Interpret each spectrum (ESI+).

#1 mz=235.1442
235.1437|1000 [C13H19N2O2+ precursor]  147.0439|408 [C9H7O2+ loss of C4H12N2]  218.1175|113 [C13H16NO2+ loss of NH3]  136.0760|79 [C8H10NO+ loss of C5H9NO]  187.0882|60  136.9141|59  86.0964|57 [C5H12N+]  205.0315|56  89.1075|55 [C4H13N2+]  231.7747|55  153.8909|51  105.0360|48  53.9267|46
-> Ion C13H19N2O2+, likely [M+H]+ of C13H18N2O2; structure open. Confidence 0.81. Retention 1.4 min.
Possible structures for C13H18N2O2 [M+H]+ (probability): Coumaroyl putrescin, NCCCCNC(=O)C=Cc1ccc(O)cc1: 0.44; N-(4-aminobutyl)-3-(3-hydroxyphenyl)prop-2-enamide, NCCCCNC(=O)C=Cc1cccc(O)c1: 0.04; something else: 0.52

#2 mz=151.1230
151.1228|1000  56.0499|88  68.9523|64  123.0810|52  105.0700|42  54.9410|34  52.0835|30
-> Ion C9H15N2+, likely [M+H]+ of C9H14N2; structure open. Retention 1.4 min.

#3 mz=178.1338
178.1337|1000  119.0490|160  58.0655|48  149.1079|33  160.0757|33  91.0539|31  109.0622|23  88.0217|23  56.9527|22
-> Tentative composition C10H16N3+. Retention 1.4 min.

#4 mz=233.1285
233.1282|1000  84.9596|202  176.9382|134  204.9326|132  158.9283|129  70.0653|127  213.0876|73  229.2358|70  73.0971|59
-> Composition C13H17N2O2+; not identified further. This scan alone may not settle the call. Retention 1.4 min.

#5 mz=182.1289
182.1289|1000 [C9H16N3O+ precursor]  154.0968|198 [C7H12N3O+ loss of C2H4]  136.0759|118 [C8H10NO+ loss of CH6N2]  164.0711|66  154.0867|49  95.9693|42
-> Tentative composition C9H16N3O+. May be an in-source fragment. Confidence 0.74. Retention 1.4 min.

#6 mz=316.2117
316.2115|1000 [C16H30NO5+ precursor]  216.1232|680 [C10H18NO4+]  159.0655|264 [C7H11O4+]  176.0917|260 [C7H14NO4+]  86.0964|94 [C5H12N+]  123.1167|68 [C9H15+]  85.0646|62 [C5H9O+]  115.0390|49 [C5H7O3+]  199.1808|43  300.2309|42
-> [M+H]+ of C16H29NO5; best candidate, uncertain: COC(=O)CCC(=O)OCCN1C(C)(C)CC(O)CC1(C)C. Confidence 0.64. Retention 1.4 min.
Possible structures for C16H29NO5 [M+H]+ (probability): COC(=O)CCC(=O)OCCN1C(C)(C)CC(O)CC1(C)C: 0.64; C=C(CC(=O)OC)OOCCN1C(C)(C)CC(O)CC1(C)C: 0.06; COC(=O)CCC(=O)OCCN1C(C)(C)CCC(O)C1(C)C: 0.03; something else: 0.27

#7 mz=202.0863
202.0859|1000 [C12H12NO2+ precursor]  187.0624|161 [C11H9NO2+•]  68.1014|48
-> Ion C12H12NO2+, likely [M+H]+ of C12H11NO2; structure open. This scan alone may not settle the call. Confidence 0.73. Retention 1.4 min.

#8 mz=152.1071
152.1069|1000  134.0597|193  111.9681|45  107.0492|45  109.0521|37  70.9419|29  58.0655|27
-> Ion C9H14NO+, likely [M+H]+ of C9H13NO; structure open. Retention 1.5 min.

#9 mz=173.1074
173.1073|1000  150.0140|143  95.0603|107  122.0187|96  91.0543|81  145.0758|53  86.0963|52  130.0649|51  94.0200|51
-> Tentative composition C11H13N2+. Retention 1.5 min.

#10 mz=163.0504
163.0499|1000 [C8H7N2O2+ precursor]  146.0235|504  139.9820|107  145.0391|49 [C8H5N2O+ loss of H2O]  116.9662|43  128.0184|43  104.0105|25  125.0853|24
-> [M+H]+ of C8H6N2O2; best candidate, uncertain: Benzoyleneurea, Oc1nc(O)c2ccccc2n1. Confidence 0.66. Retention 1.5 min.
Possible structures for C8H6N2O2 [M+H]+ (probability): Benzoyleneurea, Oc1nc(O)c2ccccc2n1: 0.66; something else: 0.34

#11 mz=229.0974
229.0966|1000 [C13H13N2O2+ precursor]  70.0654|111 [C4H8N+]  155.1178|90
-> Ion C13H13N2O2+, likely [M+H]+ of C13H12N2O2; structure open. This scan alone may not settle the call. Confidence 0.86. Retention 1.5 min.
Possible structures for C13H12N2O2 [M+H]+ (probability): Ozagrel, O=C(O)C=Cc1ccc(Cn2ccnc2)cc1: 0.24; something else: 0.76

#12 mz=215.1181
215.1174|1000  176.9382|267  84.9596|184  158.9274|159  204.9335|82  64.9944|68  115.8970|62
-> Tentative composition C13H15N2O+. This scan alone may not settle the call. Retention 1.6 min.

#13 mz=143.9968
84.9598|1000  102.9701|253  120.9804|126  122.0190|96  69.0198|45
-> Likely inorganic or metal-containing ion. Confidence 0.80. Retention 1.6 min.

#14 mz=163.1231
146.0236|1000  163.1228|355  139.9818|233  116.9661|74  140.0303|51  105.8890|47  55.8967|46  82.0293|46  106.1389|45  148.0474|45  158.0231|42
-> Tentative composition C10H15N2+. This scan alone may not settle the call. Retention 1.7 min.

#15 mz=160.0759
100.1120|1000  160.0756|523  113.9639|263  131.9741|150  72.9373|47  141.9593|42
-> Composition C10H10NO+; not identified further. This scan alone may not settle the call. Much of the strong signal is not assigned to this ion. Retention 1.7 min.

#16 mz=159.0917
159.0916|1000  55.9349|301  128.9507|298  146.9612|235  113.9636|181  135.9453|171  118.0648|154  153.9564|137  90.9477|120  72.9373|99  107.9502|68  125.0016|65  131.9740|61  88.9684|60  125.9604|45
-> Likely inorganic or metal-containing ion. Confidence 0.80. Retention 1.8 min.

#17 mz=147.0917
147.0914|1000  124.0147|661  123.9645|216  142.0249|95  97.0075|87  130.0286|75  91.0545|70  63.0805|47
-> Composition C9H11N2+; not identified further. This scan alone may not settle the call. Retention 1.9 min.

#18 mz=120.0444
120.0443|1000 [C7H6NO+ precursor]  92.0494|866 [C6H6N+ loss of CO]  97.0076|463  65.0389|123 [C5H5+ loss of C2HNO]  78.9971|77  103.0543|50  102.0130|49
-> [M+H-H2O]+ of C7H7NO2; a weak lead is 2-Aminobenzoic acid, Nc1ccccc1C(=O)O or something close to it. Confidence 0.56. Retention 1.9 min.
Possible structures for C7H7NO2 [M+H-H2O]+ (probability): 2-Aminobenzoic acid, Nc1ccccc1C(=O)O: 0.44; 4-aminobenzoic acid, Nc1ccc(C(=O)O)cc1: 0.04; something else: 0.52

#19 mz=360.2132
360.2128|1000 [C16H30N3O6+ precursor]  247.1287|457 [C10H19N2O5+]  100.0755|313 [C5H10NO+]  229.1182|216 [C10H17N2O4+]  201.1236|76 [C9H17N2O3+]  248.8761|72  287.6986|71  83.9214|65  57.0406|55
-> Tentative composition C16H30N3O6+. Confidence 0.63. Retention 1.9 min.

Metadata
Source given for the study: environmental samples
Mass spectrometer: Q Exactive
Preparation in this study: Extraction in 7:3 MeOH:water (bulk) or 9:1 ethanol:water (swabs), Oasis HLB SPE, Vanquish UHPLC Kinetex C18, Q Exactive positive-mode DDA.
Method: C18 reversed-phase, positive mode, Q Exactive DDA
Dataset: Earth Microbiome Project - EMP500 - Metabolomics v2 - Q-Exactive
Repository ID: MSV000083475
